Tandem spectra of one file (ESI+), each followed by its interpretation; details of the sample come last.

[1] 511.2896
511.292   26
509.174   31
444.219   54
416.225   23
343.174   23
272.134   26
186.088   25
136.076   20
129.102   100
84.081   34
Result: Tentative composition C28H39N4O5+. This ion alone may not settle the call. (p = 0.53). Retention 192 s.
Peaks: 84.081 = C5H10N+; 129.102 = C6H13N2O+; 136.076 = C8H10NO+; 186.088 = C7H12N3O3+; 343.174 = C18H23N4O3+ (C10H16O2 lost); 416.225 = C27H30NO3+ (CH9N3O2 lost); 511.292 = C28H39N4O5+ precursor

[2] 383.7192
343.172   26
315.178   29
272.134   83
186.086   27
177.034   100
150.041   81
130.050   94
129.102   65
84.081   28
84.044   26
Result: Small ions: 84.081 C5H10N+. No formula scored well. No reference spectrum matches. Retention 192 s.

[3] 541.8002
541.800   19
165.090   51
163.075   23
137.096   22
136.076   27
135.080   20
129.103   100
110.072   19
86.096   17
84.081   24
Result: Small ions: 86.096 C5H12N+, 84.081 C5H10N+. No formula scored well. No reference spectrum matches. Retention 196 s.

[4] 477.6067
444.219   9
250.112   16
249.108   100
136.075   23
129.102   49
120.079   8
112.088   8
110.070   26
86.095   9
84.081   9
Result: Small ions: 86.095 C5H12N+, 84.081 C5H10N+. No formula scored well. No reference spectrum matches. Retention 197 s.

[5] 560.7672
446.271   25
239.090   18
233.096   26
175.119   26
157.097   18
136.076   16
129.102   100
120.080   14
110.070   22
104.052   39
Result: No formula scored well. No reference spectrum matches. Retention 200 s.

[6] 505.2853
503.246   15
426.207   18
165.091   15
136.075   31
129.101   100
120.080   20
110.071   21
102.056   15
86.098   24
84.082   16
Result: Small ions: 102.056 C4H8NO2+, 86.098 C5H12N+, 84.082 C5H10N+. No formula scored well. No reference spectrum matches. Retention 202 s.

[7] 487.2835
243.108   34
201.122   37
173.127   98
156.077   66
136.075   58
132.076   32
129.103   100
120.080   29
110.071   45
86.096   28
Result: Small ions: 86.096 C5H12N+. Ranked ion formulas (unconfirmed): C24H43N2O6S+ (score 0.09, explains 100%). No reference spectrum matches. Retention 203 s.

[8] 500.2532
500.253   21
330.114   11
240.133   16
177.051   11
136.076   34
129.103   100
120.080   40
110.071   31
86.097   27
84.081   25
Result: Small ions: 86.097 C5H12N+, 84.081 C5H10N+. No formula scored well. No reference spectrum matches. Retention 204 s.

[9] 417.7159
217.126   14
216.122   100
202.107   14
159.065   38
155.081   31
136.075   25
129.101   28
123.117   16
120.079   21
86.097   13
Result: Small ions: 86.097 C5H12N+. No formula scored well. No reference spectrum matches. Retention 204 s.

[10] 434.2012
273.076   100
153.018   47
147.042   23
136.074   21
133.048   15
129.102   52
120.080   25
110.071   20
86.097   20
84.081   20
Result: Ion formula C19H32NO10+; adduct and structure open. Class: Organooxygen compounds. A better scan would help confirm this. (p = 0.96). Retention 205 s.
Peaks: 133.048 = C5H9O4+; 147.042 = C9H7O2+; 153.018 = C7H5O4+

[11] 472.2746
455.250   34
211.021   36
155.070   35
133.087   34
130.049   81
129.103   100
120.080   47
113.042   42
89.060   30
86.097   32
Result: Ion formula C20H42NO11+; adduct and structure open. A better scan would help confirm this. (p = 0.94). Retention 207 s.
Peaks: 89.060 = C4H9O2+; 133.087 = C6H13O3+; 155.070 = C8H11O3+; 211.021 = C9H7O6+; 455.250 = C20H39O11+ (NH3 lost)

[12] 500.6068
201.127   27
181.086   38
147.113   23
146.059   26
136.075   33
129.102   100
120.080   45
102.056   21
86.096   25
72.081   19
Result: Small ions: 102.056 C4H8NO2+, 86.096 C5H12N+, 72.081 C4H10N+. No formula scored well. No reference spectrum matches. Retention 207 s.

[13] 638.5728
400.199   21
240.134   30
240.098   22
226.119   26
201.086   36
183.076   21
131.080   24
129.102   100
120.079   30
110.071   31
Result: No formula scored well. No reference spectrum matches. Retention 212 s.

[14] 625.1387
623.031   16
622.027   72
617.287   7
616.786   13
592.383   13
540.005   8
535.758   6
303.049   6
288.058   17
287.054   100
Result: Likely formula C27H28O17 ([M+H]+, ion C27H29O17+). Retention 215 s.

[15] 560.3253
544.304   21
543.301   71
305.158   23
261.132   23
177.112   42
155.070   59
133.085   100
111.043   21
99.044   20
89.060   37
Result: Likely formula C24H46O13 ([M+NH4]+, ion C24H50NO13+). (p = 0.78). Retention 220 s.
Peaks: 89.060 = C4H9O2+; 99.044 = C5H7O2+; 111.043 = C6H7O2+; 133.085 = C6H13O3+; 155.070 = C8H11O3+; 177.112 = C8H17O4+; 261.132 = C12H21O6+; 305.158 = C14H25O7+; 543.301 = C24H47O13+ (NH3 lost)

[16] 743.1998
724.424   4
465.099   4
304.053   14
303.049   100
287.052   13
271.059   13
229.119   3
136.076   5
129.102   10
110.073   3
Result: No formula scored well. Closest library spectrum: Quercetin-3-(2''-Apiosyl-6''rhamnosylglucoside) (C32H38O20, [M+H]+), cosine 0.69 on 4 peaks; too weak to name it. Retention 221 s.

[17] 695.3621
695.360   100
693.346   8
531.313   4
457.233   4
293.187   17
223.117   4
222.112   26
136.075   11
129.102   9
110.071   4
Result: Tentative composition C37H51N4O9+. (p = 0.61). Retention 225 s.
Chance of each structure for C37H50N4O9 [M+H]+: O=C(CCc1ccc(O)c(O)c1)NCCCNCCCCN(CCCNC(=O)CCc1ccc(O)c(O)c1)C(=O)CCc1ccc(O)c(O)c1 (in silico): 0.11; NCCCN(CCCCN(CCCNC(=O)CCc1ccc(O)c(O)c1)C(=O)CCc1ccc(O)c(O)c1)C(=O)CCc1ccc(O)c(O)c1: 0.03; something else: 0.86
Peaks: 110.071 = C5H8N3+; 129.102 = C6H13N2O+; 136.075 = C8H10NO+; 222.112 = C12H16NO3+; 695.360 = C37H51N4O9+ precursor

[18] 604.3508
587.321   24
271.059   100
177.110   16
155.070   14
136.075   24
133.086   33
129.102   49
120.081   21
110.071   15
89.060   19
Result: Ion formula C26H54NO14+; adduct and structure open. A better scan would help confirm this. (p = 0.96). Retention 228 s.
Peaks: 89.060 = C4H9O2+; 133.086 = C6H13O3+; 155.070 = C8H11O3+; 177.110 = C8H17O4+; 271.059 = C15H11O5+; 587.321 = C26H51O14+ (NH3 lost)

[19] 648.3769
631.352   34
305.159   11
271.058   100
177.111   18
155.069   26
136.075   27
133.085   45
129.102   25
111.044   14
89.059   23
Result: Ion formula C28H58NO15+; adduct and structure open. A better scan would help confirm this. (p = 0.94). Retention 233 s.
Peaks: 89.059 = C4H9O2+; 111.044 = C6H7O2+; 133.085 = C6H13O3+; 155.069 = C8H11O3+; 177.111 = C8H17O4+; 271.058 = C15H11O5+; 305.159 = C14H25O7+; 631.352 = C28H55O15+ (NH3 lost)

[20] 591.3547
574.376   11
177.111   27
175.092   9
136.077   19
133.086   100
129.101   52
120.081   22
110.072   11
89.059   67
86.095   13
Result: Small ions: 89.059 C4H9O2+, 86.095 C5H12N+. No formula scored well. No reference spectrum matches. Retention 233 s.

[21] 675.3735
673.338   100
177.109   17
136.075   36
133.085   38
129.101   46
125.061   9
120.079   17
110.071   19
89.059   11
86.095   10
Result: Small ions: 89.059 C4H9O2+, 86.095 C5H12N+. No formula scored well. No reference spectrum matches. Retention 237 s.

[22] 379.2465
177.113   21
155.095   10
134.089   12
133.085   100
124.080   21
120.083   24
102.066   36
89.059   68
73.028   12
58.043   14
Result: Small ions: 89.059 C4H9O2+, 73.028 C3H5O2+. No formula scored well. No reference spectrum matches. Retention 246 s.

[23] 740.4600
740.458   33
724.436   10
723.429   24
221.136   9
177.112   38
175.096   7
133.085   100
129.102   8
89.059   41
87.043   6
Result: Tentatively HO-PEG16-OH, OCCOCCOCCOCCOCCOCCOCCOCCOCCOCCOCCOCCOCCOCCOCCOCCO (C32H66O17, [M+NH4]+). Class: Organooxygen compounds. (p = 0.67). Retention 247 s.
Chance of each structure for C32H66O17 [M+NH4]+: HO-PEG16-OH, OCCOCCOCCOCCOCCOCCOCCOCCOCCOCCOCCOCCOCCOCCOCCOCCO: 0.67; something else: 0.33
Peaks: 87.043 = C4H7O2+; 89.059 = C4H9O2+; 133.085 = C6H13O3+; 175.096 = C8H15O4+; 177.112 = C8H17O4+; 221.136 = C10H21O5+; 723.429 = C32H67O17+ (NH3 lost); 740.458 = C32H70NO17+ precursor

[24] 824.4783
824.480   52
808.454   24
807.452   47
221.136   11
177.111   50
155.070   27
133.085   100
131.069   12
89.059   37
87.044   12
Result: Losses from the precursor: NH3 to 807.452. Small ions: 89.059 C4H9O2+, 87.044 C4H7O2+. No formula scored well. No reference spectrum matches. Retention 248 s.

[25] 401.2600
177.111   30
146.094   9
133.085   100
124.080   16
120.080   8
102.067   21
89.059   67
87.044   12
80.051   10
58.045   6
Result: Small ions: 89.059 C4H9O2+, 87.044 C4H7O2+. No formula scored well. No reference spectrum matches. Retention 250 s.

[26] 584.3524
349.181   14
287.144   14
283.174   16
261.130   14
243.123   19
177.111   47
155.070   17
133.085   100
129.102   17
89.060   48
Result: Small ions: 89.060 C4H9O2+. No formula scored well. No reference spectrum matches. Retention 256 s.

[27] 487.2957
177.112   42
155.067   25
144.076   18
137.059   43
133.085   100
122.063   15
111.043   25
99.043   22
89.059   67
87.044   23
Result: Small ions: 89.059 C4H9O2+, 87.044 C4H7O2+. No formula scored well. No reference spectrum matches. Retention 257 s.

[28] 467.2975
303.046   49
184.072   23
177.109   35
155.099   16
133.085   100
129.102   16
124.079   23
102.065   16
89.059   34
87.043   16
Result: Small ions: 89.059 C4H9O2+, 87.043 C4H7O2+. No formula scored well. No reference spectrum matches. Retention 260 s.

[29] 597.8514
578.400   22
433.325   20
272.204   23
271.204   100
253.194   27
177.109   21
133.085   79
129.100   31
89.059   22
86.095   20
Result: Small ions: 89.059 C4H9O2+, 86.095 C5H12N+. No formula scored well. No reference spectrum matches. Retention 260 s.

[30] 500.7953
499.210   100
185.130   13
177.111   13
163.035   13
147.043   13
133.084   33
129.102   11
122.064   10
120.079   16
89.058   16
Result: Small ions: 89.058 C4H9O2+. No formula scored well. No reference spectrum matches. Retention 262 s.

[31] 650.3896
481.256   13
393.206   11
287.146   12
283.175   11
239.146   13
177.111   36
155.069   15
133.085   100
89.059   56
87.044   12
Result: Tentative composition C35H56NO10+. A better scan would help confirm this. (p = 0.70). Retention 264 s.
Peaks: 87.044 = C4H7O2+; 155.069 = C8H11O3+; 239.146 = C10H23O6+; 283.175 = C12H27O7+; 287.146 = C14H23O6+

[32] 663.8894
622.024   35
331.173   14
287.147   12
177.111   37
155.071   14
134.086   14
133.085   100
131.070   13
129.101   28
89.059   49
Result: Small ions: 89.059 C4H9O2+. No formula scored well. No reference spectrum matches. Retention 266 s.

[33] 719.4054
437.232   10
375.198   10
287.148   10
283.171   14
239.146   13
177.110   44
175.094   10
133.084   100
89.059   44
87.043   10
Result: Small ions: 89.059 C4H9O2+, 87.043 C4H7O2+. No formula scored well. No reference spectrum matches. Retention 270 s.

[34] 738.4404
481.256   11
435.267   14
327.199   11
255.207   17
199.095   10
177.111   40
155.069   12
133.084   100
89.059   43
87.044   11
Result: Small ions: 89.059 C4H9O2+, 87.044 C4H7O2+. No formula scored well. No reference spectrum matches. Retention 270 s.

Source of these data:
Source given for the study: food metagenome
Acquired on: maXis
Study design: Global FoodOmics survey of thousands of food and beverage samples, ethanol-extracted and profiled by untargeted LC-MS/MS. It includes a cider fermentation time series of apple juice and skin sampled over fermentation days across orchards and apple varieties.
Method: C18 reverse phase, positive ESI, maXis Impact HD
Extract: ethanol-water
Material: food
Title: GFOP - Food - Plate1-26;28
